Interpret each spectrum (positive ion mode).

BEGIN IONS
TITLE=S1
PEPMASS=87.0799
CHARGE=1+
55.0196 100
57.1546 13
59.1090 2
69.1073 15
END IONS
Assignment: Tentative composition C5H11O+. A better scan would help confirm this. Some main peaks are unassigned, so the spectrum may be mixed. It comes off at 12.1 min.

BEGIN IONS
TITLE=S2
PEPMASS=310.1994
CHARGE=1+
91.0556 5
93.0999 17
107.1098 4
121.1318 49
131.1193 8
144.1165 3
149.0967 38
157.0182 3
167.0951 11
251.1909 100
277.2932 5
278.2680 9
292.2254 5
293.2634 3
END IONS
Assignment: Tentative composition C15H29NNaO4+. This ion alone may not settle the call. Some main peaks are unassigned, so the spectrum may be mixed. It comes off at 10.5 min.

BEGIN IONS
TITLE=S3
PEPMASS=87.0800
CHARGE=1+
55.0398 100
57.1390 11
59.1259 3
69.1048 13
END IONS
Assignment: Tentative composition C5H11O+. A better scan would help confirm this. Some main peaks are unassigned, so the spectrum may be mixed. It comes off at 12.1 min.

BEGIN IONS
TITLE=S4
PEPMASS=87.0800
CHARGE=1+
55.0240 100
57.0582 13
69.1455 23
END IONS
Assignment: Tentative composition C5H11O+. Some main peaks are unassigned, so the spectrum may be mixed. It comes off at 11.8 min.

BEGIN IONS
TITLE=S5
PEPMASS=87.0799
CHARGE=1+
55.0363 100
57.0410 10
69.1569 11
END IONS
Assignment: Tentative composition C5H11O+. A better scan would help confirm this. Some main peaks are unassigned, so the spectrum may be mixed. It comes off at 12.1 min.

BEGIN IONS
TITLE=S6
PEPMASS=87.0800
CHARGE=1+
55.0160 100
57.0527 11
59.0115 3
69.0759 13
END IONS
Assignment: Tentative composition C5H11O+. A better scan would help confirm this. Some main peaks are unassigned, so the spectrum may be mixed. It comes off at 12.0 min.

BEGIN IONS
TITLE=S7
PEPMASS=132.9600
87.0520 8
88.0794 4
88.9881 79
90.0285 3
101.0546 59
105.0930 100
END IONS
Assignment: Reads as inorganic or metal-containing ion. A better scan would help confirm this. It comes off at 11.1 min.

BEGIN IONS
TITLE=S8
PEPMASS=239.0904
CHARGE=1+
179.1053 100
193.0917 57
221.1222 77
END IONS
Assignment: Tentative composition C12H15O5+. A better scan would help confirm this. Some main peaks are unassigned, so the spectrum may be mixed. It comes off at 10.2 min.

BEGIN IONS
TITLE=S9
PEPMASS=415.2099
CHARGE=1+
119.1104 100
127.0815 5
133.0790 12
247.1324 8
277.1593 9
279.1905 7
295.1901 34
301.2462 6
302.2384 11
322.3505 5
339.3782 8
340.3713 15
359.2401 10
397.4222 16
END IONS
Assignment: Tentative composition C24H31O6+. A better scan would help confirm this. Some main peaks are unassigned, so the spectrum may be mixed. It comes off at 11.6 min.

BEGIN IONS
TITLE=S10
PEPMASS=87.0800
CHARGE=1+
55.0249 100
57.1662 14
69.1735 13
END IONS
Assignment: Tentative composition C5H11O+. A better scan would help confirm this. Some main peaks are unassigned, so the spectrum may be mixed. It comes off at 12.1 min.

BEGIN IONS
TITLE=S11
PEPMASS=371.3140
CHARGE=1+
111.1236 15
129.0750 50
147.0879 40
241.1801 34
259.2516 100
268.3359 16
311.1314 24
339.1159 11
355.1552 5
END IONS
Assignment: Tentative composition C22H43O4+. A better scan would help confirm this. Some main peaks are unassigned, so the spectrum may be mixed. It comes off at 11.8 min.

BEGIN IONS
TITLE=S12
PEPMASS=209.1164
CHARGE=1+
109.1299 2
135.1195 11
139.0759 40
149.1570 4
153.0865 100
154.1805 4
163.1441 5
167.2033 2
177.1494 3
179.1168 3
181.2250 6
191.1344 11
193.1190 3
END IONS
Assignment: Ion formula C12H17O3+; adduct and structure open. A better scan would help confirm this. Some main peaks are unassigned, so the spectrum may be mixed. It comes off at 11.5 min.

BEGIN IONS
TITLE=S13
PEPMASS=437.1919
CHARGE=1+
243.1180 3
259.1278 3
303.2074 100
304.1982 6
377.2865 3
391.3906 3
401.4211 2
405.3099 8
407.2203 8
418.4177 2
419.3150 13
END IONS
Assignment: Tentative composition C24H30NaO6+. This ion alone may not settle the call. It comes off at 11.6 min.

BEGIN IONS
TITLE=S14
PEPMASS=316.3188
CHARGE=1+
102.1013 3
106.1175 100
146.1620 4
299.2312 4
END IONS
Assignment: Tentative composition C19H42NO2+. A better scan would help confirm this. Some main peaks are unassigned, so the spectrum may be mixed. It comes off at 11.2 min.

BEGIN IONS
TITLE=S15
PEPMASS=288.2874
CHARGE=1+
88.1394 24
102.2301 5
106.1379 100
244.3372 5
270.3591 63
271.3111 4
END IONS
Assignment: Tentative composition C17H38NO2+. A better scan would help confirm this. Some main peaks are unassigned, so the spectrum may be mixed. It comes off at 11.0 min.

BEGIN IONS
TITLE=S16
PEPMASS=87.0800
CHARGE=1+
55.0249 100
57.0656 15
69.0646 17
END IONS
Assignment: Tentative composition C5H11O+. A better scan would help confirm this. Some main peaks are unassigned, so the spectrum may be mixed. It comes off at 11.9 min.

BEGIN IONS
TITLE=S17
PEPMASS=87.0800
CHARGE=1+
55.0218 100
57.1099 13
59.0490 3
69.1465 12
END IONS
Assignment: Tentative composition C5H11O+. Some main peaks are unassigned, so the spectrum may be mixed. It comes off at 12.0 min.

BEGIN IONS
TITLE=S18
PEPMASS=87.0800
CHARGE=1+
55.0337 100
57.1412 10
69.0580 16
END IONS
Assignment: Tentative composition C5H11O+. A better scan would help confirm this. Some main peaks are unassigned, so the spectrum may be mixed. It comes off at 11.8 min.

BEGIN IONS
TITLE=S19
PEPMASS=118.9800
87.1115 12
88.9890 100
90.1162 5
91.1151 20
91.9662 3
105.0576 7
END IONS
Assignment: Reads as inorganic or metal-containing ion. A better scan would help confirm this. It comes off at 11.6 min.

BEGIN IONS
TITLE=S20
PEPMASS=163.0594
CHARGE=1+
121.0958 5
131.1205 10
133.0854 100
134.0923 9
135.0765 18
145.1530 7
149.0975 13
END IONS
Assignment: Tentative composition C6H11O5+. A better scan would help confirm this. Some main peaks are unassigned, so the spectrum may be mixed. It comes off at 10.6 min.

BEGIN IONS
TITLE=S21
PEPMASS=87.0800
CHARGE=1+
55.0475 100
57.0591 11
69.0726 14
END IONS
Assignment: Tentative composition C5H11O+. A better scan would help confirm this. Some main peaks are unassigned, so the spectrum may be mixed. It comes off at 11.9 min.

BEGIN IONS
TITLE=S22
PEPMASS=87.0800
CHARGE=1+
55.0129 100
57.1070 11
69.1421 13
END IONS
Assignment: Tentative composition C5H11O+. A better scan would help confirm this. Some main peaks are unassigned, so the spectrum may be mixed. It comes off at 12.1 min.

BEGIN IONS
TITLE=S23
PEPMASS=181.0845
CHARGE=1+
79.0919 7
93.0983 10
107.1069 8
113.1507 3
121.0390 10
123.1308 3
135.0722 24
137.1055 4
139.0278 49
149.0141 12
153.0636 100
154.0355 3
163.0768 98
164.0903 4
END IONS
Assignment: Tentative composition C10H13O3+. A better scan would help confirm this. Some main peaks are unassigned, so the spectrum may be mixed. It comes off at 11.1 min.

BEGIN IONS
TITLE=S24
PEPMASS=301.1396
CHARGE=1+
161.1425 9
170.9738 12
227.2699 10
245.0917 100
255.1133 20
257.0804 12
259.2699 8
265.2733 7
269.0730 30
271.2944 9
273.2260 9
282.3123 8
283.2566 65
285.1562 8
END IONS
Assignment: Tentative composition C16H22NaO4+. This ion alone may not settle the call. Some main peaks are unassigned, so the spectrum may be mixed. It comes off at 11.9 min.

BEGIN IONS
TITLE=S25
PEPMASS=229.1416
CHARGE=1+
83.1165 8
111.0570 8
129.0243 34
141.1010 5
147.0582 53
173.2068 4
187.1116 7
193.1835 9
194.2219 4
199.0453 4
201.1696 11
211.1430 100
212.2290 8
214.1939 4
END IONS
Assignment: Tentative composition C12H21O4+. A better scan would help confirm this. Some main peaks are unassigned, so the spectrum may be mixed. It comes off at 11.0 min.

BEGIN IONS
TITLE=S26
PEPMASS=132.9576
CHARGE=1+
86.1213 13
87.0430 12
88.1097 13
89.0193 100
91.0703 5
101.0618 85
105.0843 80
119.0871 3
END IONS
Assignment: Reads as inorganic or metal-containing ion. A better scan would help confirm this. It comes off at 10.2 min.

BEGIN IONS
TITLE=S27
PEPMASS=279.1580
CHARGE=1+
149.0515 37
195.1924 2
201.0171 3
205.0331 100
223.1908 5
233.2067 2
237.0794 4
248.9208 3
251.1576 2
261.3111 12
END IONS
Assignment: Tentative composition C16H23O4+. A better scan would help confirm this. Some main peaks are unassigned, so the spectrum may be mixed. It comes off at 12.0 min.

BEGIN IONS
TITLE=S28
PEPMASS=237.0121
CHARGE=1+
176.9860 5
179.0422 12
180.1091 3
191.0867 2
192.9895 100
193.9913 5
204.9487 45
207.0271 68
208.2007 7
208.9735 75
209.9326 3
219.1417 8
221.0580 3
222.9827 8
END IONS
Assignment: Reads as inorganic or metal-containing ion. A better scan would help confirm this. It comes off at 12.0 min.

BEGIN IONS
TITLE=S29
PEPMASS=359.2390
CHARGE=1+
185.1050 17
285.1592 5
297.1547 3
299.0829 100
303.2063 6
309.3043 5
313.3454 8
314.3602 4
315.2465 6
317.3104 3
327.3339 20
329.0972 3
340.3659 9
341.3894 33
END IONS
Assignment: Reads as siloxane background ion. A better scan would help confirm this. It comes off at 11.8 min.

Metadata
Source: Homo sapiens
Acquired on: LTQ Orbitrap Velos (Thermo Scientific)
Material: maternal plasma
Project: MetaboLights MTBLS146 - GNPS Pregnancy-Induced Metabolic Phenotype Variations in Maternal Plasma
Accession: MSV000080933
